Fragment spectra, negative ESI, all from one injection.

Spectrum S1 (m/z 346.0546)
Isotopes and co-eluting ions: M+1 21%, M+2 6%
["78.960","87" O3P-;"134.047","221";"211.001","1000"]
Call: Composition C10H13N5O7P-; not identified further. Class: Purine nucleotides. This scan alone may not settle the call. Confidence 0.98. tR 6.5 min. Collision energy 30.

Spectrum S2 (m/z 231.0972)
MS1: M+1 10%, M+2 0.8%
["101.074","127" C4H9N2O- (loss of C5H6O4);"102.057","638" C4H8NO2- (loss of C5H7NO3);"128.031","286";"128.036","1000" C5H6NO3- (loss of C4H9NO2);"146.045","229" C5H8NO4- (loss of C4H7NO)]
Call: Ion formula probably C9H15N2O5-. Confidence 0.51. tR 6.7 min. Collision energy 30.

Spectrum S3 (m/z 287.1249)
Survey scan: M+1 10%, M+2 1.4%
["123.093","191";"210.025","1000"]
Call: Ion formula probably C12H19N2O6-. Another ion of the same compound would help confirm this. Some main peaks are unassigned, so the spectrum may be mixed. tR 6.4 min. Collision energy 30.

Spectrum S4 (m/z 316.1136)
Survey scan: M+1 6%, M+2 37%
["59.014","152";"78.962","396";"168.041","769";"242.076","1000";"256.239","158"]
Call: Composition C10H23NO8P-; not identified further. This scan alone may not settle the call. Some main peaks are unassigned, so the spectrum may be mixed. tR 6.3 min. Collision energy 30.

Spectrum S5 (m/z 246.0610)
["74.023","483" C2H4NO2- (loss of C7H8O5);"100.040","375" C4H6NO2- (loss of C5H6O5);"114.020","1000" C4H4NO3- (loss of C5H8O4);"122.066","207"]
Call: Ion formula probably C9H12NO7-. Another ion of the same compound would help confirm this. Confidence 0.64. The spectrum may be mixed. tR 6.7 min. Collision energy 30.

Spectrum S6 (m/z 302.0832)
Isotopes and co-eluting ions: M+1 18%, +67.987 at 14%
["72.995","393" C2HO3-;"144.118","553";"145.060","555";"154.051","1000" C7H8NO3- (loss of C3H9NaO5);"186.124","157";"187.037","157";"284.072","582" C10H15NNaO7- (loss of H2O)]
Call: C10H17NNaO8-; most likely C10H19NO8 as [M+Na-2H]-. No structure assigned. Another ion of the same compound would help confirm this. Confidence 0.80. tR 6.4 min. Collision energy 30.

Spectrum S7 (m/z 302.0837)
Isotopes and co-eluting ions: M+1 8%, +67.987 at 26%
["147.031","847" C5H7O5- (loss of C5H10NNaO3);"154.043","1000";"154.051","400" C7H8NO3- (loss of C3H9NaO5)]
Call: Composition C10H17NNaO8-; not identified further. Another ion of the same compound would help confirm this. Confidence 0.94. tR 6.4 min. Collision energy 30.

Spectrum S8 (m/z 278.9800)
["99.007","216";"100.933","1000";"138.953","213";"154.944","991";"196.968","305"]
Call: Likely inorganic or metal-containing ion. This scan alone may not settle the call. Confidence 0.78. tR 6.4 min. Collision energy 30.

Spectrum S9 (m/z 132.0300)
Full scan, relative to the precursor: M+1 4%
["42.001","85";"44.998","49" CHO2- (loss of C3H5NO2);"59.015","78" C2H3O2- (loss of C2H3NO2);"71.015","1000" C3H3O2- (loss of CH3NO2);"72.008","148" C2H2NO2- (loss of C2H4O2);"88.040","549" C3H6NO2- (loss of CO2);"115.004","31"]
Call: Composition C4H6NO4-; not identified further. This scan alone may not settle the call. Confidence 0.97. tR 6.5 min. Collision energy 30.

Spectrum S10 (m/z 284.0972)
["74.024","283" C2H4NO2-;"104.034","1000" C3H6NO3- (loss of C6H12O6)]
Call: C9H18NO9-; most likely C9H19NO9 as [M-H]-. No structure assigned. Class: Carboxylic acids and derivatives. Confidence 0.84. tR 6.4 min. Collision energy 30.
Ranked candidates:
  NC(CO)C(=O)OC(O)C(O)C(O)C(O)C(O)CO as [M-H]- (in silico): 16%
  NC(CO)C(=O)OCC(O)C(O)C(O)CO as [M+HCOO]-: 7%
  none of these: 77%

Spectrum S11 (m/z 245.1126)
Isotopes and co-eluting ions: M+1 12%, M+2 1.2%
["41.998","332" CNO-;"81.037","307";"96.009","67" C4H2NO2- (loss of C6H15NO3);"102.056","517" C4H8NO2- (loss of C6H9NO3);"112.039","649" C5H6NO2- (loss of C5H11NO3);"114.023","437";"116.952","516";"126.020","842" C5H4NO3- (loss of C5H13NO2);"127.089","307" C6H11N2O- (loss of C4H6O4);"128.031","964";"146.041","124";"171.074","357";"171.079","357" C7H11N2O3- (loss of C3H6O2);"215.063","1000"]
Call: Ion formula probably C10H17N2O5-. This scan alone may not settle the call. Confidence 0.77. tR 6.7 min. Collision energy 30.

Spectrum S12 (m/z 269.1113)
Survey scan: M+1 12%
["66.953","116";"70.029","714" C3H4NO- (loss of C9H13NO4);"71.012","359";"74.007","733";"89.028","134";"101.024","1000" C4H5O3- (loss of C8H12N2O2);"120.005","623";"206.066","816"]
Call: C12H17N2O5-; most likely C12H18N2O5 as [M-H]-. No structure assigned. This scan alone may not settle the call. Confidence 0.74. tR 6.4 min. Collision energy 30.
Ranked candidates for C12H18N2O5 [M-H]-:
  Bacilysin, CC(N)C(=O)NC(CC1CCC(=O)C2OC12)C(=O)O: 12%
  none of these: 88%

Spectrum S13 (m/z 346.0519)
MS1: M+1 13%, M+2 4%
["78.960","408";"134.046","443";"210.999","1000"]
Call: Composition C10H13N5O7P-; not identified further. This scan alone may not settle the call. tR 6.6 min. Collision energy 30.

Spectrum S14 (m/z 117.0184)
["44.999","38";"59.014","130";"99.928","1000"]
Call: Composition C4H5O4-; not identified further. Some main peaks are unassigned, so the spectrum may be mixed. The spectrum may be mixed. tR 6.4 min. Collision energy 30.

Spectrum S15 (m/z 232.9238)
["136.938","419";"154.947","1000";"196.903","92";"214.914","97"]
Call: Likely inorganic or metal-containing ion. Confidence 0.80. The spectrum may be mixed. tR 6.6 min. Collision energy 30.

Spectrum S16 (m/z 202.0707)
["59.014","1000" C2H3O2- (loss of C6H9NO3);"60.017","144";"74.027","186" C2H4NO2- (loss of C6H8O3);"118.051","34"]
Call: C8H12NO5-; most likely C8H13NO5 as [M-H]-. No structure assigned. This scan alone may not settle the call. Confidence 0.73. The spectrum may be mixed. tR 6.3 min. Collision energy 30.

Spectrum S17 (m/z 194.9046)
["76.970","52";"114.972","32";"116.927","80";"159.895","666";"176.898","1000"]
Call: Likely inorganic or metal-containing ion. This scan alone may not settle the call. Confidence 0.78. tR 6.4 min. Collision energy 30.

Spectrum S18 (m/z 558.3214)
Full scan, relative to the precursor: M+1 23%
["257.160","57";"368.188","41";"514.299","1000" C22H40N7O7- (loss of C2H4O);"558.319","602" precursor]
Call: Ion formula probably C24H44N7O8-. Confidence 0.55. tR 6.6 min. Collision energy 30.

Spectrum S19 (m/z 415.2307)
["59.013","96" C2H3O2-;"61.989","123";"72.992","121" C2HO3-;"131.082","108" C5H11N2O2-;"145.065","170" C10H9O-;"156.077","196";"167.045","162";"173.103","206" C6H13N4O2-;"180.091","84";"270.940","258";"355.193","118";"355.209","177" C15H27N6O4- (loss of C2H4O2);"397.218","1000" C17H29N6O5- (loss of H2O);"415.232","415" precursor]
Call: Composition C17H31N6O6-; not identified further. Class: Polypeptides. This scan alone may not settle the call. Confidence 0.96. tR 6.3 min. Collision energy 30.

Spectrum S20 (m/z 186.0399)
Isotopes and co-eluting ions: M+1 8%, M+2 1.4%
["41.999","157" CNO- (loss of C6H8O4);"58.007","247";"70.032","135";"72.008","206" C2H2NO2- (loss of C5H6O3);"74.030","70";"84.010","148" C3H2NO2- (loss of C4H6O3);"98.005","240";"112.040","557" C5H6NO2- (loss of C2H2O3);"113.012","258";"114.019","476" C4H4NO3- (loss of C3H4O2);"114.056","260" C5H8NO2- (loss of C2O3);"126.023","1000"]
Call: Ion formula probably C7H8NO5-. This scan alone may not settle the call. Confidence 0.72. tR 6.7 min. Collision energy 30.
Ranked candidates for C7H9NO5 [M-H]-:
  2-amino-4-oxo-4-prop-2-enoyloxybutanoic acid, C=CC(=O)OC(=O)CC(N)C(=O)O: 12%
  3-(2,5-dioxomorpholin-3-yl)propanoic acid, O=C(O)CCC1NC(=O)COC1=O: 3%
  none of these: 85%

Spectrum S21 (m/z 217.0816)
["59.014","1000" C2H3O2- (loss of C6H10N2O3);"61.989","90";"88.041","140" C3H6NO2- (loss of C5H7NO3);"128.033","36";"156.981","88"]
Call: Ion formula probably C8H13N2O5-. Confidence 0.51. The spectrum may be mixed. tR 6.6 min. Collision energy 30.
Ranked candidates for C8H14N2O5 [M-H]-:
  CC(=O)OCC(NC(=O)C(C)N)C(=O)O (in silico): 13%
  none of these: 87%

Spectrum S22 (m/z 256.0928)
["74.024","426" C2H4NO2- (loss of C6H15O4P);"86.063","460";"101.075","332";"125.074","462";"137.070","580";"181.062","1000" C6H14O4P- (loss of C2H5NO2)]
Call: C8H19NO6P-; most likely C8H20NO6P as [M-H]-. No structure assigned. This scan alone may not settle the call. Confidence 0.83. tR 6.4 min. Collision energy 30.
Ranked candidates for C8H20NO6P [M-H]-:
  Glycero-3-phosphocholine, C[N+](C)(C)CCOP(=O)([O-])OCC(O)CO: 28%
  none of these: 72%

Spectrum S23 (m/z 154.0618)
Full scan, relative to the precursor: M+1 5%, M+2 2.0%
["72.015","440";"93.046","1000" C5H5N2- (loss of CH3NO2)]
Call: C6H8N3O2-; most likely C6H9N3O2 as [M-H]-. No structure assigned. This scan alone may not settle the call. Confidence 0.85. tR 6.4 min. Collision energy 30.
Ranked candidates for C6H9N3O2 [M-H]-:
  histidine, NC(Cc1c[nH]cn1)C(=O)O: 25%
  3-Imidazolyl-alanine, NC(Cc1ncc[nH]1)C(=O)O: 3%
  none of these: 72%

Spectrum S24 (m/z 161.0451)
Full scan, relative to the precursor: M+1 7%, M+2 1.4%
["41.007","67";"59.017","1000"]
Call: Composition C6H9O5-; not identified further. This scan alone may not settle the call. Some main peaks are unassigned, so the spectrum may be mixed. tR 6.4 min. Collision energy 30.

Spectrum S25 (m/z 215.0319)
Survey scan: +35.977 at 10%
["72.011","232";"78.960","1000" O3P- (loss of C5H12O4);"136.004","80"]
Call: Ion formula probably C5H12O7P-. Confidence 0.64. tR 6.4 min. Collision energy 30.
Ranked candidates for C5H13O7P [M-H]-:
  2-C-Methylerythritol 4-phosphate, CC(O)(CO)C(O)COP(=O)(O)O: 35%
  none of these: 65%

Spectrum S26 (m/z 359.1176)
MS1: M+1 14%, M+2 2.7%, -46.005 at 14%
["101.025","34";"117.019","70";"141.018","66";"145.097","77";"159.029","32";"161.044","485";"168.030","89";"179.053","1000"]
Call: Composition C12H23O12-; not identified further. Some main peaks are unassigned, so the spectrum may be mixed. tR 6.4 min. Collision energy 30.

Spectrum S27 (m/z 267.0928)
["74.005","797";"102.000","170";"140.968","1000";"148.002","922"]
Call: Ion formula probably C10H16N2NaO5-. Another ion of the same compound would help confirm this. Confidence 0.71. The spectrum may be mixed. tR 6.7 min. Collision energy 30.

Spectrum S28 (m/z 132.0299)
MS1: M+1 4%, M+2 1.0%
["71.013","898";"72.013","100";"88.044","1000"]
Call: Composition C4H6NO4-; not identified further. This scan alone may not settle the call. tR 6.4 min. Collision energy 30.

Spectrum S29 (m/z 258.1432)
["145.091","378";"145.100","329" C6H13N2O2- (loss of C5H7NO2);"172.145","1000" C8H18N3O- (loss of C3H2O3)]
Call: Ion formula probably C11H20N3O4-. This scan alone may not settle the call. Confidence 0.69. tR 6.2 min. Collision energy 30.
Ranked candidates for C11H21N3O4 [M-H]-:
  CC(=O)NC(C)C(=O)NC(CCCCN)C(=O)O (in silico): 8%
  Hydroxyprolyl-Lysine, NCCCCC(NC(=O)C1CC(O)CN1)C(=O)O: 3%
  none of these: 89%

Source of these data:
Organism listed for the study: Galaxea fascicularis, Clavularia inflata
Mass spectrometer: ABI Sciex 6600 TripleTOF
Treatment: heat stress (33 °C)
Method: HILIC, negative mode
Material: whole coral holobiont
Time: 72 h
Sample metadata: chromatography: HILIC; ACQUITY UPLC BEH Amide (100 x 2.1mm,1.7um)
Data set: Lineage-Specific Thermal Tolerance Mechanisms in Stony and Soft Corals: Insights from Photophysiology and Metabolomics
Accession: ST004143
